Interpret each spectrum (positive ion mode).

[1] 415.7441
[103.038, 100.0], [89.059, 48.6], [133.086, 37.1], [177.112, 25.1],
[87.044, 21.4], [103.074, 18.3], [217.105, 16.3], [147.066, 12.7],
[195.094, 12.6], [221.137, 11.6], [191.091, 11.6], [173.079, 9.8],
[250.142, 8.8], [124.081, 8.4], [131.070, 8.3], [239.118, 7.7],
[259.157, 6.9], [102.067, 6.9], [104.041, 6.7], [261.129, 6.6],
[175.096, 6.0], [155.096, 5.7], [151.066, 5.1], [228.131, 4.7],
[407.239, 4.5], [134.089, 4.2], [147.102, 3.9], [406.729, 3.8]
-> By mass alone: 133.086 C6H13O3+, 103.038 C4H7O3+, 89.059 C4H9O2+, 87.044 C4H7O2+. Often a marker: 133.086 (polyethylene glycol unit), 89.059 (polyethylene glycol unit); isomers are possible. Retention 196 s.

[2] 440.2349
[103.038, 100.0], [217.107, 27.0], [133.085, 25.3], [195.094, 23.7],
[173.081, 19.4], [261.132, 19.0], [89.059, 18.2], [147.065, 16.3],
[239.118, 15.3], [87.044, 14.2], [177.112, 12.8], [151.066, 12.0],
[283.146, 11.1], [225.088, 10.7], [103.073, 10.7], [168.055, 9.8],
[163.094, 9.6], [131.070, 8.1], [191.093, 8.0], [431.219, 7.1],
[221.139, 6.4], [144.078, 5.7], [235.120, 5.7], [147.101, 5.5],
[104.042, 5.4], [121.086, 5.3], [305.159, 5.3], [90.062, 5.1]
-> By mass alone: 168.055 C10H6N3+, 131.070 C6H11O3+, 103.038 C4H7O3+, 89.059 C4H9O2+, 87.044 C4H7O2+. Often a marker: 89.059 (polyethylene glycol unit); isomers are possible. Retention 199 s.

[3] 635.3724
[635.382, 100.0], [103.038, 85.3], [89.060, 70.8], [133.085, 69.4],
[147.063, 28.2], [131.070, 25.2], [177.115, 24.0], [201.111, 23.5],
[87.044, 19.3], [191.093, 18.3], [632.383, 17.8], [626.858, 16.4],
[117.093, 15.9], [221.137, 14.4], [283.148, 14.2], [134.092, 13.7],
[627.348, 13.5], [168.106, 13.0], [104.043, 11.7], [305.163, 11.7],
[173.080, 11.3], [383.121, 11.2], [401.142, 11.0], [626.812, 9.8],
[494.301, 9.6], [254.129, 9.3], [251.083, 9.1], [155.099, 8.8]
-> By mass alone: 103.038 C4H7O3+, 89.060 C4H9O2+, 87.044 C4H7O2+. Often a marker: 89.060 (polyethylene glycol unit); isomers are possible. Retention 220 s.

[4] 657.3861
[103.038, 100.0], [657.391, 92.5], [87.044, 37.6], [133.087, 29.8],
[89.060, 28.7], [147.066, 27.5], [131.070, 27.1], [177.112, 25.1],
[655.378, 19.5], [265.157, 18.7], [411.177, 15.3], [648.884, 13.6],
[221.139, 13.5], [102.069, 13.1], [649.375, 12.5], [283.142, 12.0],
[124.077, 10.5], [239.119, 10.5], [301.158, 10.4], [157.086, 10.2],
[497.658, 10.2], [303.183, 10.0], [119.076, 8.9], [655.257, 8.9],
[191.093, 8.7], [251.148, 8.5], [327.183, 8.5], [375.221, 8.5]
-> By mass alone: 157.086 C8H13O3+, 103.038 C4H7O3+, 87.044 C4H7O2+. Retention 222 s.

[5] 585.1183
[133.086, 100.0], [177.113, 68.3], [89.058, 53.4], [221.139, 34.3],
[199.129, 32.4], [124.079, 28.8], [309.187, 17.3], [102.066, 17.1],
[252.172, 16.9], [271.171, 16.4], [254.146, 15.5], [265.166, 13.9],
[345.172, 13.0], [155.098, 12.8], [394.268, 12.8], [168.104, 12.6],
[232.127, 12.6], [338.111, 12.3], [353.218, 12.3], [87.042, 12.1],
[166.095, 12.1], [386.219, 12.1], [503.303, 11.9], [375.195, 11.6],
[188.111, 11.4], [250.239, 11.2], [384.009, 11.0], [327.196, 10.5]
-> By mass alone: 133.086 C6H13O3+. Often a marker: 133.086 (polyethylene glycol unit); isomers are possible. Retention 245 s.

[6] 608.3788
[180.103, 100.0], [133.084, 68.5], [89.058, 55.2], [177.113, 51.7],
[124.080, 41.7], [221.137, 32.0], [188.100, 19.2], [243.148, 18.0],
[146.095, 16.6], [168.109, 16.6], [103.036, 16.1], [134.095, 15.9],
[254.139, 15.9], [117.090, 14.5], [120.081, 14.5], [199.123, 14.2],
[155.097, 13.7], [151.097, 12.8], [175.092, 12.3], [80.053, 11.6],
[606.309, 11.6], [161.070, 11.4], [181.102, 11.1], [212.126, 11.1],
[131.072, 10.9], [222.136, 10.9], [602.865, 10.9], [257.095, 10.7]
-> By mass alone: 146.095 C10H12N+, 134.095 C9H12N+, 120.081 C8H10N+. Retention 248 s.

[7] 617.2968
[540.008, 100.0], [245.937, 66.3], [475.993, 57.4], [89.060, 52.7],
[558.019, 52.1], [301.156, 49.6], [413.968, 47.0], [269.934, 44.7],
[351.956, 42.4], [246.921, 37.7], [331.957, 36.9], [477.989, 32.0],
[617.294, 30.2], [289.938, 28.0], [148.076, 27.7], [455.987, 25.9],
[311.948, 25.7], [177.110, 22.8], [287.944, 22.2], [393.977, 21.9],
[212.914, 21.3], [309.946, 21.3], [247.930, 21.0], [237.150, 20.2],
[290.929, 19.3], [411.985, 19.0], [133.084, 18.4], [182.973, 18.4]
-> By mass alone: 89.060 C4H9O2+. Often a marker: 89.060 (polyethylene glycol unit); isomers are possible. Retention 273 s.

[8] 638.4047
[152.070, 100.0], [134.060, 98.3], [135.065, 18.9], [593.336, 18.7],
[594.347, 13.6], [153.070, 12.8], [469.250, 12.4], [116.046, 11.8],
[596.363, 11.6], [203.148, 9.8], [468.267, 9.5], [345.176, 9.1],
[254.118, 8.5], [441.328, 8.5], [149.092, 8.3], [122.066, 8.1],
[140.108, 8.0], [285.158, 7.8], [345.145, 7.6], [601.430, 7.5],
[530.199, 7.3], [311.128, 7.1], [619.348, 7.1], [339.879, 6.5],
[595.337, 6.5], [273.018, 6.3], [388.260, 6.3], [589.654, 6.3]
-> Ion formula probably C38H56NO7+. Retention 284 s.
Chance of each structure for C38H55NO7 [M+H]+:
  CNc1ccccc1C(=O)OC1CC2(C)C(O)CC3(C)C4(C)CCC5C(C)(CO)C(O)CCC5(C)C4CC4OC43C2CC1(C)C=O 10%
  CNc1ccccc1C(=O)OC1CC2(C)C(O)CC3(C)C(C(=O)CC4C5(C)CCC(O)C(C)(CO)C5CCC43C)C2CC1(C)C=O 8%
  not listed 82%

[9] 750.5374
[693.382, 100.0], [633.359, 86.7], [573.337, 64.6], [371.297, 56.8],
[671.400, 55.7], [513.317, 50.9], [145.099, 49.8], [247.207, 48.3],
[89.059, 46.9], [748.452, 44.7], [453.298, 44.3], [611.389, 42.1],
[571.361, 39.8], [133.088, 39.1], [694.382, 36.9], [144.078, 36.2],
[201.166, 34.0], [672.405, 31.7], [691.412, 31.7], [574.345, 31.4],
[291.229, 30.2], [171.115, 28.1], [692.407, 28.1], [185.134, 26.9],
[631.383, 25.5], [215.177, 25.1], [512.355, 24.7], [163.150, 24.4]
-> By mass alone: 171.115 C13H15+, 89.059 C4H9O2+. Often a marker: 89.059 (polyethylene glycol unit); isomers are possible. Retention 407 s.

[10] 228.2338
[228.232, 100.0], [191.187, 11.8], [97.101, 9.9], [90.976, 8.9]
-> Ion formula C14H30NO+; adduct and structure open. This scan alone may not settle the call. Retention 432 s.

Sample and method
Organism: Homo sapiens
Instrument: maXis impact HD
Sample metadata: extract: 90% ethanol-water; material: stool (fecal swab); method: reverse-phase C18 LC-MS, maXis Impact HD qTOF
Project: American Gut Phase 1 - Metabolomics
Repository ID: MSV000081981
